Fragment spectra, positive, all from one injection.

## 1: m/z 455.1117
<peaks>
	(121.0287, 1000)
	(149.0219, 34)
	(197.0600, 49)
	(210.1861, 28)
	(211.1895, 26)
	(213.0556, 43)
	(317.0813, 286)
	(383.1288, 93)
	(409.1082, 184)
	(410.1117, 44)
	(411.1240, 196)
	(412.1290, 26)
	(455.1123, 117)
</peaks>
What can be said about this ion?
Precursor loses CO2 to 411.1240, CH2O2 to 409.1082. Ion formula probably C27H19O7+. Estimated probability 0.53. Retention time: 319 s.

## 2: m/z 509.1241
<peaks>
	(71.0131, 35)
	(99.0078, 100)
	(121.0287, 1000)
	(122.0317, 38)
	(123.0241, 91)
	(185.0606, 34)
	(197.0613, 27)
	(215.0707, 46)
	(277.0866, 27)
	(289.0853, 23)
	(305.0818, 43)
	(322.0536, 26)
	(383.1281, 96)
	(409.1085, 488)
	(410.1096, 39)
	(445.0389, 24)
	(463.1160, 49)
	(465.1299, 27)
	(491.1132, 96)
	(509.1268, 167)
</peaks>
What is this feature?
By mass alone: 99.0078 C4H3O3+. Ranked ion formulas (unconfirmed): C22H25N2O10S+, score 0.21. Retention time: 321 s.

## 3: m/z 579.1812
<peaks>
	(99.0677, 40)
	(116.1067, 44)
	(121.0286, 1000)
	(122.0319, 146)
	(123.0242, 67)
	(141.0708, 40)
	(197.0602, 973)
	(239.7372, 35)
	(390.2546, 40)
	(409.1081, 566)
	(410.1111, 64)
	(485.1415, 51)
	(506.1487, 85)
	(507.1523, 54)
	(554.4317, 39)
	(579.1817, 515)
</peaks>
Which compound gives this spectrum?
Ion formula probably C38H27O6+. Estimated probability 0.51. Retention time: 322 s.

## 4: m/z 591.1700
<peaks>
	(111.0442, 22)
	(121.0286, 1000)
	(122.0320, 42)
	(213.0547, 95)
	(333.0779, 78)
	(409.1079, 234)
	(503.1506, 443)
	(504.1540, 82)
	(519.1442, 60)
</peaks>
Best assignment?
Ranked ion formulas (unconfirmed): C23H31N2O16+, score 0.09. Retention time: 306 s.

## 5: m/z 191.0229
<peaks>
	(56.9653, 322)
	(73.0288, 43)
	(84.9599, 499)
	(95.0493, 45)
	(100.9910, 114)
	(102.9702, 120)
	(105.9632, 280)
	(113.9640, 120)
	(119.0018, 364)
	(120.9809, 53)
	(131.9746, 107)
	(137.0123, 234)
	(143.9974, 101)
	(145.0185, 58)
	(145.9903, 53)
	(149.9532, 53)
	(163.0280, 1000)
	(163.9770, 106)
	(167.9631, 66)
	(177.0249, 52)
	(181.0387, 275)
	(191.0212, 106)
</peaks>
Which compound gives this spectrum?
Likely calcium adduct ion: CaC5H11O5+. Estimated probability 0.67. Retention time: 310 s.

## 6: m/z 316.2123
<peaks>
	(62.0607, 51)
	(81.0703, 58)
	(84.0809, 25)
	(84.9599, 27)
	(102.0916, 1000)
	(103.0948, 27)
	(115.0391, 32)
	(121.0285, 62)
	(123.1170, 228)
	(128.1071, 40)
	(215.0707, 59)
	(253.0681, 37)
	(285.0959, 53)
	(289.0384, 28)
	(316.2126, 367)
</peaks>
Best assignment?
Likely formula C16H29NO5 ([M+H]+, ion C16H30NO5+). Likely class: Fatty Acyls. Estimated probability 0.89. Retention time: 320 s.
Candidates for C16H29NO5 [M+H]+, with the chance of each: 0.11 COC(=O)CCC(=O)OCCN1C(C)(C)CC(O)CC1(C)C; 0.03 CC1(C)CC(OC(=O)CCCC(=O)O)CC(C)(C)N1CCO (in silico); 0.03 COC(=O)CCC(=O)OC1CC(C)(C)N(CCO)C(C)(C)C1 (in silico); 0.83 something else

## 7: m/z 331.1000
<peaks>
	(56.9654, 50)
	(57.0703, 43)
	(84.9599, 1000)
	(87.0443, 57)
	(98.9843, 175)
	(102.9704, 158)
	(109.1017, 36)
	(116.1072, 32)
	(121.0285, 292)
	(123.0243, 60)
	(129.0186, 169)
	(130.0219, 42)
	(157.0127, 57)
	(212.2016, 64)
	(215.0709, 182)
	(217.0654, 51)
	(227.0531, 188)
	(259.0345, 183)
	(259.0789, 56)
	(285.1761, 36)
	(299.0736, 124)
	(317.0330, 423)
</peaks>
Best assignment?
Precursor loses CH4O to 299.0736. By mass alone: 87.0443 C4H7O2+. Retention time: 323 s.

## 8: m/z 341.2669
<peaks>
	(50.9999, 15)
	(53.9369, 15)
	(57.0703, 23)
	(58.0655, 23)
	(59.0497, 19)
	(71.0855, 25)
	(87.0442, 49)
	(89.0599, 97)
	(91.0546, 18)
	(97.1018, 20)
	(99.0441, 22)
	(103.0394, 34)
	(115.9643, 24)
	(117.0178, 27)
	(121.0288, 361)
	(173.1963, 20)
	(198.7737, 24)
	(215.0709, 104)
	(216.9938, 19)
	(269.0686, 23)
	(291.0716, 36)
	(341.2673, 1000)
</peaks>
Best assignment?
By mass alone: 103.0394 C4H7O3+, 89.0599 C4H9O2+, 87.0442 C4H7O2+, 71.0855 C5H11+, 58.0655 C3H8N+. Retention time: 309 s.

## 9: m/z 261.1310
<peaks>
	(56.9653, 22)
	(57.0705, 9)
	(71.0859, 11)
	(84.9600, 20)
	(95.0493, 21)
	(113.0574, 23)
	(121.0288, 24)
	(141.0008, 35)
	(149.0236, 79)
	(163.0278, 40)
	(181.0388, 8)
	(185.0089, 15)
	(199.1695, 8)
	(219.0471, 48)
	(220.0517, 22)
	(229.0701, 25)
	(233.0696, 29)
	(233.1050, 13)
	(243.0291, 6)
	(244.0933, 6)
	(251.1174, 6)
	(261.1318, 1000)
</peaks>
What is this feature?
Likely calcium adduct ion: CaC10H25N2OS+. Estimated probability 0.57. Retention time: 321 s.

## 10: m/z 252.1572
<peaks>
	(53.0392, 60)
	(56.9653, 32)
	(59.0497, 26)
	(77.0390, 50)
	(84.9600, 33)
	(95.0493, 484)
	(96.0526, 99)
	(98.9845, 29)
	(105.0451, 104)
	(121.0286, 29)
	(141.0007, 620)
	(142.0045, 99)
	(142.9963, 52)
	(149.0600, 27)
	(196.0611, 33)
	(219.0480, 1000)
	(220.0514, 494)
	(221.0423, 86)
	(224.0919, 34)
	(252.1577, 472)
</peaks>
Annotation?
By mass alone: 53.0392 C4H5+. Retention time: 323 s.

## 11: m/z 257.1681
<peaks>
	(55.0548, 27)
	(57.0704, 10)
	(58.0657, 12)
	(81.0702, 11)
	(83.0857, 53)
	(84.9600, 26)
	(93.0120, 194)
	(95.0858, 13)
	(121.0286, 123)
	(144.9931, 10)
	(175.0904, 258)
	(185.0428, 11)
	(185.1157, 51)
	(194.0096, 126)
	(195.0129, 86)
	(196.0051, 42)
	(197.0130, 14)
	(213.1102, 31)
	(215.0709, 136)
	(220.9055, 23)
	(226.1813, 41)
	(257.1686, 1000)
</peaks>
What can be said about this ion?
Ion formula probably C13H25N2OS+. Retention time: 316 s.

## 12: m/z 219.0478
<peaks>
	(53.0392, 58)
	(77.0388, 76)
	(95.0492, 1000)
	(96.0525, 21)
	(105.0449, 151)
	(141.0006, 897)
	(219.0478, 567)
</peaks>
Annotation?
Precursor loses C6H6 to 141.0006. [M+H]+ of C12H10O2S, probably Diphenylsulfone, O=S(=O)(c1ccccc1)c1ccccc1. Likely class: Benzene and substituted derivatives. Estimated probability 0.90. Retention time: 318 s.
Candidates for C12H10O2S [M+H]+, with the chance of each: 0.90 Diphenylsulfone, O=S(=O)(c1ccccc1)c1ccccc1; 0.10 something else

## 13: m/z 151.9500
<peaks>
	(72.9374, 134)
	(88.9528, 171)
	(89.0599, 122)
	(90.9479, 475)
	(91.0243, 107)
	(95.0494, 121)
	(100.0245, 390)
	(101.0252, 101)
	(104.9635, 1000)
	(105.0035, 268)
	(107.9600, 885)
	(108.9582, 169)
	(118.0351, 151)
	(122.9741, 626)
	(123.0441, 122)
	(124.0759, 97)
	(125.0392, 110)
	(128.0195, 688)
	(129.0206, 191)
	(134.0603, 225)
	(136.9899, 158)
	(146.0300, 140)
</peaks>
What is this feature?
Likely inorganic or metal-containing ion. Estimated probability 0.80. Retention time: 318 s.

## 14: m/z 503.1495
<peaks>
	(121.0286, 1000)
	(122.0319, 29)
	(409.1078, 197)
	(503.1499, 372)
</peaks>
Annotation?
Likely formula C32H22O6 ([M+H]+, ion C32H23O6+). Likely class: Benzene and substituted derivatives. Estimated probability 0.89. Retention time: 322 s.

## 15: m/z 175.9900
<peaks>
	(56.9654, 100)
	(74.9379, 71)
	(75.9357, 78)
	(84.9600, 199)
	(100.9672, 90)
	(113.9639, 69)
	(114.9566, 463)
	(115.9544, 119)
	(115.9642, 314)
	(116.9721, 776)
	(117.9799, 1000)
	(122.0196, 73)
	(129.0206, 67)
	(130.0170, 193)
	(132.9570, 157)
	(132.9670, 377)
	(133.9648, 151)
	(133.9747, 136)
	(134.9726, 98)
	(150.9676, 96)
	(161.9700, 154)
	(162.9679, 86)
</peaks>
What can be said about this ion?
Likely inorganic or metal-containing ion. Estimated probability 0.80. Retention time: 319 s.

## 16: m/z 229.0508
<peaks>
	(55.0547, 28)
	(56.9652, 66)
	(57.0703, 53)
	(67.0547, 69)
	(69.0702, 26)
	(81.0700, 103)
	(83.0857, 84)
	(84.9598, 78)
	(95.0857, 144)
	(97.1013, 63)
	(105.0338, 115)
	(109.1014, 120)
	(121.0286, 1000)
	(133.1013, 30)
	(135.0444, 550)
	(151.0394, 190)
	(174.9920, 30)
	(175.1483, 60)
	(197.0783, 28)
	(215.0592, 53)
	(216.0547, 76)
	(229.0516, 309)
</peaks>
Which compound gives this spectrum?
Ranked ion formulas (unconfirmed): C13H9O4+, score 0.24. Retention time: 320 s.

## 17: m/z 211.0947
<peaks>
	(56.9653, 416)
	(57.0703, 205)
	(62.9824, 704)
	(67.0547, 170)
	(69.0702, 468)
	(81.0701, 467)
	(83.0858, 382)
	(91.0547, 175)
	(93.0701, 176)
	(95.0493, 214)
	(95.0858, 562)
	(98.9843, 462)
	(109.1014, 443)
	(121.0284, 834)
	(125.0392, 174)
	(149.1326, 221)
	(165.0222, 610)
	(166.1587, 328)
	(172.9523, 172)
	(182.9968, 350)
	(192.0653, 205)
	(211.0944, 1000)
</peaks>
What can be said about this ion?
Ion formula probably C9H16NaO4+. This spectrum alone may not be enough to confirm it. Retention time: 309 s.

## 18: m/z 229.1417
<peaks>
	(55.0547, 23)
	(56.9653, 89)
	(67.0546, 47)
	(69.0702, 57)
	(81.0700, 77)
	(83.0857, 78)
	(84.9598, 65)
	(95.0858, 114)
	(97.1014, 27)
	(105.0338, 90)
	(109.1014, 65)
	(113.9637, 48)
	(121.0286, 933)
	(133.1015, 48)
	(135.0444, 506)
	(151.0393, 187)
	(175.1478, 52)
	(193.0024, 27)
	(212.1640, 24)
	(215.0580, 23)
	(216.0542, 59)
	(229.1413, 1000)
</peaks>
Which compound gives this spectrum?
By mass alone: 109.1014 C8H13+, 83.0857 C6H11+, 81.0700 C6H9+. Retention time: 315 s.

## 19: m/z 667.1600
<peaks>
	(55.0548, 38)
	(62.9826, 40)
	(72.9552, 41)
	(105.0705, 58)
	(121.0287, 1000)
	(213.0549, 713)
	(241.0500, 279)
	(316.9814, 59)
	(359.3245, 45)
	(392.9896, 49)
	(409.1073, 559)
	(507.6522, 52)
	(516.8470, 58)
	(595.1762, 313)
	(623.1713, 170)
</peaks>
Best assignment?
Precursor loses CO2 to 623.1713. By mass alone: 105.0705 C8H9+. Retention time: 323 s.

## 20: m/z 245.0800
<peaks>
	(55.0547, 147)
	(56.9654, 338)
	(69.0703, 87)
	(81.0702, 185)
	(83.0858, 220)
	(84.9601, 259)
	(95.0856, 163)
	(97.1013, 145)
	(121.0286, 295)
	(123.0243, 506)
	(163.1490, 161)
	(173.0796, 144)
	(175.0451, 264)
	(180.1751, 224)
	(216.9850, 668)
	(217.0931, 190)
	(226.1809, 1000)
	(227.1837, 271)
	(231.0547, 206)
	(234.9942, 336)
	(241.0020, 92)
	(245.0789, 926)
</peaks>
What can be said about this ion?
By mass alone: 95.0856 C7H11+, 83.0858 C6H11+, 81.0702 C6H9+, 69.0703 C5H9+, 55.0547 C4H7+. Retention time: 312 s.

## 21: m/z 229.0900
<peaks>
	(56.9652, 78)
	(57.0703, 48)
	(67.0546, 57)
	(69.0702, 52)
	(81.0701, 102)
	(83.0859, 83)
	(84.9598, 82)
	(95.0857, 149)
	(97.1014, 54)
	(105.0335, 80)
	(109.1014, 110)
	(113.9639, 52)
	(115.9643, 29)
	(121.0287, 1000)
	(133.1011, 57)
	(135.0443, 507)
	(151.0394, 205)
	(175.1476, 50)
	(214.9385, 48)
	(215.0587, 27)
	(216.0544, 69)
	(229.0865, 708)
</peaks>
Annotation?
By mass alone: 109.1014 C8H13+, 95.0857 C7H11+, 83.0859 C6H11+, 81.0701 C6H9+, 67.0546 C5H7+. Ranked ion formulas (unconfirmed): C11H17O3S+, score 0.31. Retention time: 313 s.

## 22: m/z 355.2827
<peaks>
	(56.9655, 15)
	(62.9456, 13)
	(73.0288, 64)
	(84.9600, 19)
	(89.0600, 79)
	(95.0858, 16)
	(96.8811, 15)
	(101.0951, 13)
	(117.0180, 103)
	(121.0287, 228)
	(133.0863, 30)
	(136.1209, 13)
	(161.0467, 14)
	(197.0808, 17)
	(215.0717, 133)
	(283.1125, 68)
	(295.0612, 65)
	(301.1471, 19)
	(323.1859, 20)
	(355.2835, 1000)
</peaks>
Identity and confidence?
By mass alone: 95.0858 C7H11+, 89.0600 C4H9O2+, 73.0288 C3H5O2+. Retention time: 307 s.

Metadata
Mass spectrometer: Q Exactive
Run type: blank
Method: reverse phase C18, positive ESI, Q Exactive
Data set: ABX 3D Mouse Plates 1-16
Repository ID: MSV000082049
